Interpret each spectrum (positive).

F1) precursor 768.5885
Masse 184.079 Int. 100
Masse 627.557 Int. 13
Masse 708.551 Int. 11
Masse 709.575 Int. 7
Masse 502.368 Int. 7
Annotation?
Best ion formula, uncertain: C44H83NO7P+. Some main peaks are unassigned, so the spectrum may be mixed. Elutes at 20.3 min.

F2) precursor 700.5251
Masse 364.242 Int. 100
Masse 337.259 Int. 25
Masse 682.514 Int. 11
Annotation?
Best ion formula, uncertain: C39H75NO7P+. A better scan would help confirm this. Elutes at 20.6 min.
Peak assignments: m/z 682.514 C39H73NO6P+ (loss of H2O)

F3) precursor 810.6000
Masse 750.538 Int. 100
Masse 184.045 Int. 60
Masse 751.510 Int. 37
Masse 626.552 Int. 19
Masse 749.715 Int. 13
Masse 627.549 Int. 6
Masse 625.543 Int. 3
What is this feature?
Composition C46H85NO8P+; not identified further. Elutes at 21.1 min.

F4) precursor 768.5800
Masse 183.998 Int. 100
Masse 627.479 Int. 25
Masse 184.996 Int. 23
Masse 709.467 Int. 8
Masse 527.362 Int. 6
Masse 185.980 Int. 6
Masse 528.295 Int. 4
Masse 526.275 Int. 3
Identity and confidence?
Best ion formula, uncertain: C44H81NO7P+. What was isolated is the M+2 isotope of that ion. Elutes at 19.9 min.

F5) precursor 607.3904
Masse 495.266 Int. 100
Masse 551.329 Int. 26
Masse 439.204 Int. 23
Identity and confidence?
Likely formula C38H55O4P ([M+H]+, ion C38H56O4P+). Elutes at 21.2 min.
Peak assignments: m/z 551.329 C34H48O4P+ (loss of C4H8); m/z 495.266 C30H40O4P+; m/z 439.204 C26H32O4P+
Ranked candidates for C38H55O4P [M+H]+: CC(C)(C)c1ccc(OP(=O)(Oc2ccc(C(C)(C)C)cc2C(C)(C)C)Oc2ccc(C(C)(C)C)cc2C(C)(C)C)cc1 (in silico) 0.16; (2-tert-butylphenyl) bis(2,4-ditert-butylphenyl) phosphate, CC(C)(C)c1ccc(OP(=O)(Oc2ccccc2C(C)(C)C)Oc2ccc(C(C)(C)C)cc2C(C)(C)C)c(C(C)(C)C)c1 0.04; other 0.80

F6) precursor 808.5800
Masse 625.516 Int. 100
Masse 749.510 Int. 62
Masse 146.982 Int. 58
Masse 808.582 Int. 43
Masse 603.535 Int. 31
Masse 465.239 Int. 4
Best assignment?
Best ion formula, uncertain: C44H84NNaO8P+. Likely class: Glycerophospholipids. Elutes at 21.0 min.
Peak assignments: m/z 808.582 precursor; m/z 749.510 C41H75NaO8P+ (loss of C3H9N); m/z 146.982 C2H5NaO4P+

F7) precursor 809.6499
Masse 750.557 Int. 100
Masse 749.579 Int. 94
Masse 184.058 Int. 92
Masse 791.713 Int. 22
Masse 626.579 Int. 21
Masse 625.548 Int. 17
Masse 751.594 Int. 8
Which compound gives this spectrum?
Best ion formula, uncertain: C47H90N2O6P+. A better scan would help confirm this. Some main peaks are unassigned, so the spectrum may be mixed. Elutes at 21.3 min.

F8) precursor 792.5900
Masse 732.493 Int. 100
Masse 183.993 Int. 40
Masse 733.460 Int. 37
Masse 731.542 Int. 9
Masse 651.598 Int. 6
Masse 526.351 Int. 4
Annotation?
Best ion formula, uncertain: C46H83NO7P+. Some main peaks are unassigned, so the spectrum may be mixed. Elutes at 20.1 min.

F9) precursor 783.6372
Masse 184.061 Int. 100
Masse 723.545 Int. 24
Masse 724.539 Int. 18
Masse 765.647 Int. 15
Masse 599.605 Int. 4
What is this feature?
Best ion formula, uncertain: C45H88N2O6P+. A better scan would help confirm this. Elutes at 20.8 min.

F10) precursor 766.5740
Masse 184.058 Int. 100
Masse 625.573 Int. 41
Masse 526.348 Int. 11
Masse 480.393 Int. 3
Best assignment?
Best ion formula, uncertain: C44H81NO7P+. A better scan would help confirm this. Elutes at 19.9 min.

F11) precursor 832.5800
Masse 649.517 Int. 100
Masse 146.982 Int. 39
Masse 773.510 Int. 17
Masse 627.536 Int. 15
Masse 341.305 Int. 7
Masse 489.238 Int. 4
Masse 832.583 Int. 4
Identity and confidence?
Tentatively the lipid PC 38:4 (C46H84NO8P, [M+Na]+). Elutes at 20.8 min.
Peak assignments: m/z 832.583 precursor; m/z 773.510 C43H75NaO8P+ (loss of C3H9N); m/z 627.536 C41H71O4+; m/z 489.238 C25H39NaO6P+; m/z 341.305 C21H41O3+; m/z 146.982 C2H5NaO4P+

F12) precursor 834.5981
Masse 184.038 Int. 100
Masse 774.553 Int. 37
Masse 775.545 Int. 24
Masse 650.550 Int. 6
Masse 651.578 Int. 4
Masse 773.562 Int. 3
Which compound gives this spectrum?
Likely formula C48H84NO8P ([M+H]+, ion C48H85NO8P+). Likely class: Glycerophospholipids. A better scan would help confirm this. Elutes at 20.2 min.
Peak assignments: m/z 774.553 C46H79O7P+•; m/z 184.038 C4H11NO5P+

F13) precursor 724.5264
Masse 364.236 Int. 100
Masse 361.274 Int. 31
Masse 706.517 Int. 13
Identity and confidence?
Best ion formula, uncertain: C41H75NO7P+. Elutes at 20.3 min.
Peak assignments: m/z 706.517 C41H73NO6P+ (loss of H2O); m/z 361.274 C23H37O3+

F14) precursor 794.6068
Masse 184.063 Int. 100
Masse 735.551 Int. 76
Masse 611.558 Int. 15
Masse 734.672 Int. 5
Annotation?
Best ion formula, uncertain: C46H85NO7P+. A better scan would help confirm this. Elutes at 20.1 min.

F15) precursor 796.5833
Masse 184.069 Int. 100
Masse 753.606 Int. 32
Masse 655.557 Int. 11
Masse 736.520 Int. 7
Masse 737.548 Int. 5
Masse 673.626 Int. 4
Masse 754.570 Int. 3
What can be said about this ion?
Composition C45H83NO8P+; not identified further. Elutes at 20.0 min.

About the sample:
Mass spectrometer: LTQ Velos ETD
Run type: pooled QC
Method: LC-MS/MS lipidomics positive mode
Title: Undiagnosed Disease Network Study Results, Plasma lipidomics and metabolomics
